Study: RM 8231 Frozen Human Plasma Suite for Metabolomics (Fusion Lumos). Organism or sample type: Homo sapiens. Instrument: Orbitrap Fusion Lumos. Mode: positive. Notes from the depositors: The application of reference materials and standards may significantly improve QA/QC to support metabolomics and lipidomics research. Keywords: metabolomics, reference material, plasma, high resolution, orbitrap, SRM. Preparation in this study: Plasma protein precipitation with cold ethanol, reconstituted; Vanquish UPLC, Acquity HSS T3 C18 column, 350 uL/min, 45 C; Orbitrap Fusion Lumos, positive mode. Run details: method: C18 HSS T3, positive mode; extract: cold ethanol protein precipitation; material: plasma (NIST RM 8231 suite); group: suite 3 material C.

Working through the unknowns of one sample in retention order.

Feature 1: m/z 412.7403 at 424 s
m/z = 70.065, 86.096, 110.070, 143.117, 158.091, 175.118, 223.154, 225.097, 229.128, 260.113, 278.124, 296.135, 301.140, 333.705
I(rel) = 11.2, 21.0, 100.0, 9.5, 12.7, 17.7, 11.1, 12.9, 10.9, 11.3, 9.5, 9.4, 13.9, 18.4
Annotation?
Fragments with one fitting formula: 158.091 C6H12N3O2+, 143.117 C7H15N2O+, 110.070 C5H8N3+, 86.096 C5H12N+, 70.065 C4H8N+. Formula: undetermined. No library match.

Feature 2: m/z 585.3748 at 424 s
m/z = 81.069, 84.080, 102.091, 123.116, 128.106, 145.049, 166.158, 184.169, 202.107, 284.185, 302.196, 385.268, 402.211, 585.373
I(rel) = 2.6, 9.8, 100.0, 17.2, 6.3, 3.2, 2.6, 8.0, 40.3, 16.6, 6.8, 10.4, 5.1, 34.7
ion = -, C5H10N+, C5H12NO+, C9H15+, C7H14NO+, -, -, C11H22NO+, C9H16NO4+, -, -, C20H37N2O5+, C19H32NO8+, C30H53N2O9+ (precursor)
What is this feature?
Best ion formula, uncertain: C30H53N2O9+.
Possible structures for C30H52N2O9 [M+H]+ (probability): CC1(C)CC(OC(=O)CCC(=O)OC2CC(C)(C)N(CCOC(=O)CCC(=O)O)C(C)(C)C2)CC(C)(C)N1CCO (in silico), p=0.10; none of these, p=0.90

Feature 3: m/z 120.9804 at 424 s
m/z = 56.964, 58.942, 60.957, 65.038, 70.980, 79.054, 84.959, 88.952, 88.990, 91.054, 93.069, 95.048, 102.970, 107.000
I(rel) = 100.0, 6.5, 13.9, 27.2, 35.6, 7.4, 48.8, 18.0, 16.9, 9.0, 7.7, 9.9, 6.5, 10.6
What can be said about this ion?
Probably not a sample metabolite as such: calcium adduct ion, CaCH5O4+.

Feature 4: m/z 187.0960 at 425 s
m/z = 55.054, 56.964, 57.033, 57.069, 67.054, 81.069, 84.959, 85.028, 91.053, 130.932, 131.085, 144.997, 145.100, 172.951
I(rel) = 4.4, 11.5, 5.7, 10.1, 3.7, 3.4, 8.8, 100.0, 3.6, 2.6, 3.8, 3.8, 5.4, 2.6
ion = C4H7+, -, C3H5O+, C4H9+, -, -, -, C4H5O2+, -, -, -, -, -, -
What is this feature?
Likely formula C9H14O4 ([M+H]+, ion C9H15O4+).

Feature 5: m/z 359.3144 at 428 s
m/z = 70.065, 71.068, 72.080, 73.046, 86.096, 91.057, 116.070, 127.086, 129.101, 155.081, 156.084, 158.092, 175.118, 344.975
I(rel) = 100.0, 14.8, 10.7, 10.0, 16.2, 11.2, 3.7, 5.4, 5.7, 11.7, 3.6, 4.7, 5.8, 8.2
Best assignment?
Fragments with one fitting formula: 155.081 C7H11N2O2+, 129.101 C6H13N2O+, 127.086 C6H11N2O+, 86.096 C5H12N+, 72.080 C4H10N+, 70.065 C4H8N+. Formula: undetermined. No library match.

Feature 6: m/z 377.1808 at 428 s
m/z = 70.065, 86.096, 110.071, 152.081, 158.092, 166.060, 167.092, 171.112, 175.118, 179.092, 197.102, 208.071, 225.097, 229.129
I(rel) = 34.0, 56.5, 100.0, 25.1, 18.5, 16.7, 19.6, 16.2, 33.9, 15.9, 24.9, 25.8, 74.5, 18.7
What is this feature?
Fragments with one fitting formula: 171.112 C8H15N2O2+, 167.092 C7H11N4O+, 158.092 C6H12N3O2+, 152.081 C7H10N3O+, 110.071 C5H8N3+, 86.096 C5H12N+, 70.065 C4H8N+. Formula candidates: C18H25N4O5+ 0.45. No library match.

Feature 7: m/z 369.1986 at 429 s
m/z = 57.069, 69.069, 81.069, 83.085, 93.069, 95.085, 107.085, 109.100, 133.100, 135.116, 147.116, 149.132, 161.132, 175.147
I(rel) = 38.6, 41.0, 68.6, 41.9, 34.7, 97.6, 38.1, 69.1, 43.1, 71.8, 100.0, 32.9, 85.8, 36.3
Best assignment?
Fragments with one fitting formula: 161.132 C12H17+, 149.132 C11H17+, 147.116 C11H15+, 135.116 C10H15+, 133.100 C10H13+, 109.100 C8H13+, 107.085 C8H11+, 95.085 C7H11+, 93.069 C7H9+, 83.085 C6H11+, 81.069 C6H9+, 69.069 C5H9+, 57.069 C4H9+. Formula candidates: C22H29N2OS+ 0.36. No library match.

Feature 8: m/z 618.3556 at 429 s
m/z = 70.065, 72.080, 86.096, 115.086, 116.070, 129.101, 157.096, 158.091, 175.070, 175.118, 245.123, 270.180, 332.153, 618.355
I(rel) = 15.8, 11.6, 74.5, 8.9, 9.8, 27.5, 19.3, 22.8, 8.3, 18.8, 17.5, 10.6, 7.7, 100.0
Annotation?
Fragments with one fitting formula: 158.091 C6H12N3O2+, 157.096 C7H13N2O2+, 129.101 C6H13N2O+, 116.070 C5H10NO2+, 86.096 C5H12N+, 72.080 C4H10N+, 70.065 C4H8N+. Formula: undetermined. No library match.

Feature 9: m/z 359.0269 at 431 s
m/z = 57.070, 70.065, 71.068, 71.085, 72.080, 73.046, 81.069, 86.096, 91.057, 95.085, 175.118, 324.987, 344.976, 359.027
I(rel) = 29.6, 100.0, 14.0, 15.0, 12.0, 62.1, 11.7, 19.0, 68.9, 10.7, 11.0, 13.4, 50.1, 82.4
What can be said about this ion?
Fragments with one fitting formula: 95.085 C7H11+, 86.096 C5H12N+, 81.069 C6H9+, 72.080 C4H10N+, 71.085 C5H11+, 70.065 C4H8N+, 57.070 C4H9+. Formula: undetermined. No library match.

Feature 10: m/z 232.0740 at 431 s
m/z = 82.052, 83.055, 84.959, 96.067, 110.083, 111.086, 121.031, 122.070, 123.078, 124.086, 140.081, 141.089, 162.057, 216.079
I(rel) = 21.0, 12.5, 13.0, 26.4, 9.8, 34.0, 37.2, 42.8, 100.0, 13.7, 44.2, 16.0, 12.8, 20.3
ion = -, -, -, -, -, -, C4H9O2S+, C6H8N3+, C6H9N3+•, C6H10N3+, C6H10N3O+ (loss of C2H4O2S), -, C6H12NO2S+ (loss of C2H2N2O), -
What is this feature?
[M+H]+ of C8H13N3O3S; best candidate, uncertain: 1-(2-ethylsulfonylethyl)-2-methyl-5-nitrosoimidazole, CCS(=O)(=O)CCn1c(N=O)cnc1C. A better scan would help confirm this.
Possible structures for C8H13N3O3S [M+H]+ (probability): 1-(2-ethylsulfonylethyl)-2-methyl-5-nitrosoimidazole, CCS(=O)(=O)CCn1c(N=O)cnc1C, p=0.64; none of these, p=0.36

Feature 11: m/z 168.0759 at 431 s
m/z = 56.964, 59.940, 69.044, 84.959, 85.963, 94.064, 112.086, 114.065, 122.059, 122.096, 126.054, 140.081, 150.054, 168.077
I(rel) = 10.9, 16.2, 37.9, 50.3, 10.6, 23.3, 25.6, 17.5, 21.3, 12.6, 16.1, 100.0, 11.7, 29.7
ion = -, -, C3H5N2+ (loss of C4H5NO2), -, -, C6H8N+ (loss of CH2N2O2), C5H10N3+ (loss of C2O2), C4H8N3O+ (loss of C3H2O), -, -, C6H8NO2+ (loss of CH2N2), C6H10N3O+ (loss of CO), -, C7H10N3O2+ (precursor)
Annotation?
Best ion formula, uncertain: C7H10N3O2+.

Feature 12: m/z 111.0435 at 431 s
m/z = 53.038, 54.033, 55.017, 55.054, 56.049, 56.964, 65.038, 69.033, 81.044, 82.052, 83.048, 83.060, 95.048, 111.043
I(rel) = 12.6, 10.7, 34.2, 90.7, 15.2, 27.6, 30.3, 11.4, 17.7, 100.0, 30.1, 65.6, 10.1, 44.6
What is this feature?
Likely formula C6H6O2 ([M+H]+, ion C6H7O2+).

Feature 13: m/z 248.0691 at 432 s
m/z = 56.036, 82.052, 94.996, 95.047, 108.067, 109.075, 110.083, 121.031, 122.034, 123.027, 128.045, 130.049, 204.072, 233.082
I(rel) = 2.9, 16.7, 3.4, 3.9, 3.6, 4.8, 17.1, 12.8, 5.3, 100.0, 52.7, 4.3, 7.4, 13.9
ion = -, -, -, -, -, C6H9N2+, -, C4H9O2S+ from *CCS(=O)(=O)CC, -, -, C4H6N3O2+ from *n1c([N+](=O)[O-])cnc1C, -, -, -
Which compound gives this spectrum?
[M+H]+ of C8H13N3O4S, probably tinidazole, CCS(=O)(=O)CCn1c([N+](=O)[O-])cnc1C. Likely class: Azoles.
Possible structures for C8H13N3O4S [M+H]+ (probability): tinidazole, CCS(=O)(=O)CCn1c([N+](=O)[O-])cnc1C, p=0.72; none of these, p=0.28

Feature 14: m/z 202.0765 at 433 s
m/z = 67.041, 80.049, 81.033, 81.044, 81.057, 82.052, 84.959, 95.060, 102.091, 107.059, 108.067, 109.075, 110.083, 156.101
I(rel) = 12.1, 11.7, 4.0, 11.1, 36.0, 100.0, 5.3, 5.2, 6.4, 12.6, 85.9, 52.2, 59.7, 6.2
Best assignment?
Fragments with one fitting formula: 156.101 C8H14NO2+, 109.075 C6H9N2+, 107.059 C6H7N2+, 95.060 C5H7N2+, 81.044 C4H5N2+. Formula: undetermined. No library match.

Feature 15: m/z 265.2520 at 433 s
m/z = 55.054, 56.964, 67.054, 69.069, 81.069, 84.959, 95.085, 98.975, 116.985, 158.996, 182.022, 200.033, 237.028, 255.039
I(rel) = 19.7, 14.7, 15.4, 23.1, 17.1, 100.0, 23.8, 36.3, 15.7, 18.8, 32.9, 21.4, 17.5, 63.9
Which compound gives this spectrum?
Ion formula C18H33O+; adduct and structure open. A better scan would help confirm this. Much of the strong signal is not assigned to this ion.
